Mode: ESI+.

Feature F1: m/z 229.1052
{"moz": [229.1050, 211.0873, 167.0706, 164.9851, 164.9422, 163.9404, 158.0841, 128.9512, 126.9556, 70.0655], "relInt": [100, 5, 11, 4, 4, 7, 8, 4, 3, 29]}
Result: Small ions: 70.0655 C4H8N+. RT = 3.0 min

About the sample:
Instrument: Q Exactive
Run details: material: Burger; extract: methanol-water 1:1; method: reverse phase C18, positive ESI, Q Exactive
Study: Burger ingredients common human diet
Tags: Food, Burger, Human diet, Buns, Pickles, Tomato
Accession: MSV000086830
